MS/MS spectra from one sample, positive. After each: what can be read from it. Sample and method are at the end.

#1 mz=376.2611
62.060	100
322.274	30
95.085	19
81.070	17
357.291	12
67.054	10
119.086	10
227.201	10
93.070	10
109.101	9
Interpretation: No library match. No formula scored well. By mass alone: 119.086 C9H11+, 109.101 C8H13+, 95.085 C7H11+, 93.070 C7H9+, 81.070 C6H9+, 67.054 C5H7+, 62.060 C2H8NO+. Elutes at 348 s.

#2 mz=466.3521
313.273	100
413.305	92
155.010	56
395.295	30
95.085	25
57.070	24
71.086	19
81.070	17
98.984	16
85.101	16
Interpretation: Best ion formula, uncertain: C27H48NO5+. Elutes at 348 s.
Peak assignments: 413.305 C27H41O3+ loss of 2 H2O + NH3 | 395.295 C27H39O2+ loss of H9NO3 | 313.273 C19H37O3+ loss of C8H11NO2 | 95.085 C7H11+ | 85.101 C6H13+ | 81.070 C6H9+ | 71.086 C5H11+ | 57.070 C4H9+

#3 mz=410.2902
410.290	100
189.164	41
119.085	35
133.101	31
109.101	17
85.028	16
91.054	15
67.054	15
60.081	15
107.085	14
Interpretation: Likely formula C23H39NO5 ([M+H]+, ion C23H40NO5+). Elutes at 349 s.
Peak assignments: 410.290 precursor | 189.164 C14H21+ | 119.085 C9H11+ | 109.101 C8H13+ | 107.085 C8H11+ | 91.054 C7H7+ | 85.028 C4H5O2+ | 67.054 C5H7+ | 60.081 C3H10N+

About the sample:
Organism: Homo sapiens
MS platform: Q Exactive
Study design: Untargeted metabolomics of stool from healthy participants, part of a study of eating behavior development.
Extract: ethanol-water (9:1)
Material: stool
Method: C18 RP-UHPLC, Q Exactive, positive mode
Clinical group: healthy
Dataset: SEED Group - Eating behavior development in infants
